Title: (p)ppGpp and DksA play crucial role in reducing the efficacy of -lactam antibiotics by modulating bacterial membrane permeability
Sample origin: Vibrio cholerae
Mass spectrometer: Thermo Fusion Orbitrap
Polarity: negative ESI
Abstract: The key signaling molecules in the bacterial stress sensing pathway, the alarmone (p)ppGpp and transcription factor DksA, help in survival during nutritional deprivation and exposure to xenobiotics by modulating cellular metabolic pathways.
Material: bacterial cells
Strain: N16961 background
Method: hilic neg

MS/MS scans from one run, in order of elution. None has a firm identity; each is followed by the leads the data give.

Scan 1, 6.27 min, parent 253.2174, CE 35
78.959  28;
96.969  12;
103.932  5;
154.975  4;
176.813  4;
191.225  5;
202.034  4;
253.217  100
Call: Tentative composition C16H29O2-.

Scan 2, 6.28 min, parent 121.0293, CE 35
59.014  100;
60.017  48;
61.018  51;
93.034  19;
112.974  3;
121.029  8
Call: Ion C7H5O2-, likely [M-H]- of C7H6O2; structure open.

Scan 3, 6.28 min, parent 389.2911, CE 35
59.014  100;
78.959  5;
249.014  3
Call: Tentative composition C21H41O6-. Confidence 0.81.
Peak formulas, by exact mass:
- 59.014 = C2H3O2-

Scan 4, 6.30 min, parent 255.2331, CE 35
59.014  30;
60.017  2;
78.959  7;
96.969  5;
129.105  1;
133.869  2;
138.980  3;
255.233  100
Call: Ion formula C16H31O2-; adduct and structure open. This scan alone may not settle the call. Confidence 0.96.
Candidates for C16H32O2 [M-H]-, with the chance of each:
- 5% tetradecan-2-yl acetate, CCCCCCCCCCCCC(C)OC(C)=O
- 4% Tetradecyl acetate, CCCCCCCCCCCCCCOC(C)=O
- 3% tetradecan-6-yl acetate, CCCCCCCCC(CCCCC)OC(C)=O
- 3% tetradecan-7-yl acetate, CCCCCCCC(CCCCCC)OC(C)=O
- 85% other
Peak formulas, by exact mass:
- 59.014 = C2H3O2-
- 255.233 = precursor

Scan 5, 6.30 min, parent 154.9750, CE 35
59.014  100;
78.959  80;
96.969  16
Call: [M-H]- of C2H5O6P; best candidate, uncertain: 2-Phosphoglycolic Acid, O=C(O)COP(=O)(O)O. Confidence 0.70.
Candidates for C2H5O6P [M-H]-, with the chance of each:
- 70% 2-Phosphoglycolic Acid, O=C(O)COP(=O)(O)O
- 30% other
Peak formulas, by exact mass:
- 59.014 = C2H3O2- (HO4P lost)
- 78.959 = O3P- (C2H4O3 lost)
- 96.969 = H2O4P- (C2H2O2 lost)

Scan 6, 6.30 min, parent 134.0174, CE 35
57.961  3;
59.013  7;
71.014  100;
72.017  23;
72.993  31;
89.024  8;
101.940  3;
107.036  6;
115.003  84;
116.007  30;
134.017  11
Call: Likely Malic acid, O=C(O)CC(O)C(=O)O (C4H6O5, [M-H]-). The selected precursor is its M+1 isotope peak. Confidence 0.77.

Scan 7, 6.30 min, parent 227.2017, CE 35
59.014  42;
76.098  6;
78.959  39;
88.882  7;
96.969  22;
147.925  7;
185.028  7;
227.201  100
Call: Ion C14H27O2-, likely [M-H]- of C14H28O2; structure open.

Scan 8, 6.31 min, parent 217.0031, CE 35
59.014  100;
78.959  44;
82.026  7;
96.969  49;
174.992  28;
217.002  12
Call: Mass differences fit C2H2O to 174.992. Tentative formulas, best first: C4H11O6P2- 0.36. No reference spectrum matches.

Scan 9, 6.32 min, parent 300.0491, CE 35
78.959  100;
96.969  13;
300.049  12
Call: Likely CC(=O)OCC(NCC(O)COP(=O)(O)O)C(=O)O (C8H16NO9P, [M-H]-). Confidence 0.73.
Candidates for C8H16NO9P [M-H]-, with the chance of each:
- 73% CC(=O)OCC(NCC(O)COP(=O)(O)O)C(=O)O
- 14% N-Acetyl-glucosamine 1-phosphate, CC(=O)NC1C(OP(=O)(O)O)OC(CO)C(O)C1O
- 13% other
Peak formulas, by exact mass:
- 78.959 = O3P- metaphosphate
- 96.969 = H2O4P- dihydrogen phosphate
- 300.049 = precursor

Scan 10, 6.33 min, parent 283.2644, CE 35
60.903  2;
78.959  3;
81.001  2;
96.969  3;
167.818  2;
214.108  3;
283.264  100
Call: Tentative composition C18H35O2-.

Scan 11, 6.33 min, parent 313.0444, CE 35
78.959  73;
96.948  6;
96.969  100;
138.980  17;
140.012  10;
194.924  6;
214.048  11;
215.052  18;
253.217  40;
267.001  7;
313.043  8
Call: [M-H]- of C8H15N2O9P; best candidate, uncertain: Phosphoribosyl-N-formylglycineamide, O=CNCC(=O)NC1OC(COP(=O)(O)O)C(O)C1O. Confidence 0.63.
Candidates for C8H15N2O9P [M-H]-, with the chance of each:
- 63% Phosphoribosyl-N-formylglycineamide, O=CNCC(=O)NC1OC(COP(=O)(O)O)C(O)C1O
- 3% O=CNCC(=O)NC1OCC(O)C(O)C1OP(=O)(O)O
- 34% other
Peak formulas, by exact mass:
- 78.959 = O3P-
- 96.969 = H2O4P-
- 138.980 = C2H4O5P-
- 140.012 = C2H7NO4P-
- 214.048 = C5H13NO6P- (C3HNO3 lost)
- 267.001 = C6H8N2O8P- (C2H6O lost)
- 313.043 = precursor

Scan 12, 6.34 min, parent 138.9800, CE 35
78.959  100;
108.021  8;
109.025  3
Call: Tentative composition C2H4O5P-. Confidence 0.69.
Peak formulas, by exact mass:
- 78.959 = O3P- (C2H4O2 lost)

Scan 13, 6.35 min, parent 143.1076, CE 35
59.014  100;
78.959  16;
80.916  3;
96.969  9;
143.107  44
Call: Ion C8H15O2-, likely [M-H]- of C8H16O2; structure open. This scan alone may not settle the call. Confidence 0.79.
Candidates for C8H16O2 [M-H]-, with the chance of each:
- 25% octanoate, CCCCCCCC(=O)O
- 5% Hexyl acetate, CCCCCCOC(C)=O
- 70% other
Peak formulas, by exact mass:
- 59.014 = C2H3O2- (C6H12 lost)
- 143.107 = precursor

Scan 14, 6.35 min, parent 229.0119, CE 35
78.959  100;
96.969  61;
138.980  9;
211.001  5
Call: [M-H]- of C5H11O8P; best candidate, uncertain: Ribose-5-phosphate, O=CC(O)C(O)C(O)COP(=O)(O)O. Confidence 0.59.
Candidates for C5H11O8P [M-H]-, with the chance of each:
- 59% Ribose-5-phosphate, O=CC(O)C(O)C(O)COP(=O)(O)O
- 8% Ribose 5-phosphate, O=P(O)(O)OCC1OC(O)C(O)C1O
- 33% other
Peak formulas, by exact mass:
- 78.959 = O3P-
- 96.969 = H2O4P-
- 138.980 = C2H4O5P- (C3H6O3 lost)
- 211.001 = C5H8O7P- (H2O lost)

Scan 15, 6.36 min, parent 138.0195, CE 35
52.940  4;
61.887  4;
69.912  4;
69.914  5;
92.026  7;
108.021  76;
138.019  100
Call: [M-H]- of C6H5NO3; best candidate, uncertain: 4-Nitrophenol, O=[N+]([O-])c1ccc(O)cc1.

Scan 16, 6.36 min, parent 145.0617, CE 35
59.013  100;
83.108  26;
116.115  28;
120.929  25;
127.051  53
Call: Ion C5H9N2O3-, likely [M-H]- of C5H10N2O3; structure open. Confidence 0.85.
Peak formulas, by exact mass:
- 59.013 = C2H3O2- (C3H6N2O lost)
- 127.051 = C5H7N2O2- (H2O lost)
